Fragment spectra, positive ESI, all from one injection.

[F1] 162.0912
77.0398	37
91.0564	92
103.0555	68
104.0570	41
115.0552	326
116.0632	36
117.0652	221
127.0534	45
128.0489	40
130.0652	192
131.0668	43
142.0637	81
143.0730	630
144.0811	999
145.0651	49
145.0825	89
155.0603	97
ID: Likely Indole-3-ethanol, OCCc1c[nH]c2ccccc12 (C10H11NO, [M+H]+). Class: Indoles and derivatives. (p = 0.77). Observed at 4.5 min.
Structure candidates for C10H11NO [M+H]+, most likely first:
Indole-3-ethanol, OCCc1c[nH]c2ccccc12, p=77%
something else, p=23%
Peak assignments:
115.0552: C9H7+ loss of CH5NO
128.0489: C9H6N+ loss of CH6O
130.0652: C9H8N+ indolylmethyl (quinolinium)
143.0730: C10H9N+•
144.0811: C10H10N+ loss of H2O
145.0651: C10H9O+ loss of NH3

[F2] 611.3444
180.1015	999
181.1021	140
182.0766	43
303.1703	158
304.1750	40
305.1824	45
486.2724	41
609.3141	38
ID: Ion C33H47N4O7+, likely [M+H]+ of C33H46N4O7; structure open. Class: Tetrapyrroles and derivatives. (p = 0.85). Observed at 5.1 min.
Peak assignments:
180.1015: C10H14NO2+
303.1703: C17H23N2O3+
305.1824: C12H25N4O5+

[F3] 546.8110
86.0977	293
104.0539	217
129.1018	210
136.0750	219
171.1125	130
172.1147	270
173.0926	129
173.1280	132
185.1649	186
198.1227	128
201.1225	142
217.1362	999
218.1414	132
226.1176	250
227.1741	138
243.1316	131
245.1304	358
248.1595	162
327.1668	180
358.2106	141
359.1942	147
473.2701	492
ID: Small ions: 173.0926 C7H13N2O3+. Observed at 4.0 min.

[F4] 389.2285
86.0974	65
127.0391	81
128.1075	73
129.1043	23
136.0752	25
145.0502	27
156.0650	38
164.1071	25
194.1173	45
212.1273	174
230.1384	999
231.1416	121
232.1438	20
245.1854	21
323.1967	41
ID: Ion C18H33N2O7+, likely [M+H]+ of C18H32N2O7; structure open. (p = 0.71). Observed at 3.7 min.
Peak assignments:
86.0974: C5H12N+
127.0391: C6H7O3+
128.1075: C7H14NO+
194.1173: C11H16NO2+
230.1384: C11H20NO4+
323.1967: C17H27N2O4+ loss of CH6O3

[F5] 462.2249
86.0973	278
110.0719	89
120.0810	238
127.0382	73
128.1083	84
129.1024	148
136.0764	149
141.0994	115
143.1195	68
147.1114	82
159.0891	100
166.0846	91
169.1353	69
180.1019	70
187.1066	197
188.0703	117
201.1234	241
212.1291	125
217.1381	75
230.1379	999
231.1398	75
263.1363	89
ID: Small ions: 136.0764 C8H10NO+, 120.0810 C8H10N+, 86.0973 C5H12N+. Possible markers: 120.0810 (phenylalanine immonium), 86.0973 (leucine or isoleucine immonium). Observed at 4.1 min.

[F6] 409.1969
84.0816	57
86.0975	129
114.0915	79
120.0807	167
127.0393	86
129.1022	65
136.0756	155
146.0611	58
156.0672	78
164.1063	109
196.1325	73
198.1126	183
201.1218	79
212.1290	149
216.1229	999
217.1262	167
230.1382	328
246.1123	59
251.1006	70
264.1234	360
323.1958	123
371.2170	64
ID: Best ion formula, uncertain: C20H29N2O7+. (p = 0.54). Observed at 3.8 min.
Peak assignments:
84.0816: C5H10N+
86.0975: C5H12N+
114.0915: C6H12NO+
120.0807: C8H10N+
127.0393: C6H7O3+
129.1022: C6H13N2O+
136.0756: C8H10NO+
146.0611: C9H8NO+
198.1126: C10H16NO3+
212.1290: C11H18NO3+
216.1229: C10H18NO4+
230.1382: C11H20NO4+
246.1123: C14H16NO3+
264.1234: C14H18NO4+
323.1958: C17H27N2O4+ loss of C3H2O3

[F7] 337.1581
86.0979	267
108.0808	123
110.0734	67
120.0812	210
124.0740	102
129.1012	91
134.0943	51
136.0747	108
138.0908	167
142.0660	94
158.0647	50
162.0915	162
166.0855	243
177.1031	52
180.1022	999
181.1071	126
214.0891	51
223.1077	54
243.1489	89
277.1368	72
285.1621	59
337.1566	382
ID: Best ion formula, uncertain: C17H25N2O3S+. (p = 0.69). Observed at 4.0 min.
Peak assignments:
108.0808: C7H10N+
120.0812: C8H10N+
138.0908: C8H12NO+
142.0660: C10H8N+
158.0647: C7H12NOS+
162.0915: C10H12NO+
177.1031: C10H13N2O+
180.1022: C10H14NO2+
214.0891: C10H16NO2S+
223.1077: C11H15N2O3+
243.1489: C15H19N2O+ loss of C2H6O2S
277.1368: C15H21N2OS+ loss of C2H4O2
337.1566: C17H25N2O3S+ (precursor)

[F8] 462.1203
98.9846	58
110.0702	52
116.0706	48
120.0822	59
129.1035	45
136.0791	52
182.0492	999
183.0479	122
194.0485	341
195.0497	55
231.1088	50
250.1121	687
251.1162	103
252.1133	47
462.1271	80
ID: Likely 2-methylthio-N(6)-dimethylallyladenine 5'-monophosphate, CSc1nc(NCC=C(C)C)c2ncn(C3OC(COP(=O)(O)O)C(O)C3O)c2n1 (C16H24N5O7PS, [M+H]+). Class: Purine nucleotides. (p = 0.74). Observed at 4.7 min.
Structure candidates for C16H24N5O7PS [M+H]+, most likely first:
2-methylthio-N(6)-dimethylallyladenine 5'-monophosphate, CSc1nc(NCC=C(C)C)c2ncn(C3OC(COP(=O)(O)O)C(O)C3O)c2n1, p=74%
something else, p=26%
Peak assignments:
98.9846: H4O4P+
116.0706: C5H10NO2+
129.1035: C6H13N2O+
136.0791: C5H14NOS+
183.0479: C9H11O2S+
462.1271: C16H25N5O7PS+ (precursor)

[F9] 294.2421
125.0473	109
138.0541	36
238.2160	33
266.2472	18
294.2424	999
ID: Best ion formula, uncertain: C18H32NO2+. (p = 0.86). Observed at 7.7 min.
Peak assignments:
125.0473: C6H7NO2+•
238.2160: C15H28NO+ loss of C3H4O
266.2472: C17H32NO+ loss of CO
294.2424: C18H32NO2+ (precursor)

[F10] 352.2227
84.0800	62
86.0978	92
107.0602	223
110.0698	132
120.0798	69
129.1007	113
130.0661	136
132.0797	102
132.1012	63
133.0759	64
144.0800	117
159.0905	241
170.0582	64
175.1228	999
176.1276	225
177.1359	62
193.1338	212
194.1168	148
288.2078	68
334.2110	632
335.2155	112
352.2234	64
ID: Small ions: 133.0759 C8H9N2+, 130.0661 C9H8N+, 107.0602 C6H7N2+. Observed at 4.3 min.

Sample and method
Species: Kyphosus vaigiensis
Acquired on: maXis
Preparation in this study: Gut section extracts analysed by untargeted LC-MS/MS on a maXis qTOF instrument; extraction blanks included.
This injection: treatment: Gracilaria diet; material: hindgut; setting: farmed
Study: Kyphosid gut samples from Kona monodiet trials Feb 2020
Keywords: fish, seaweed, digestion, metabolomics
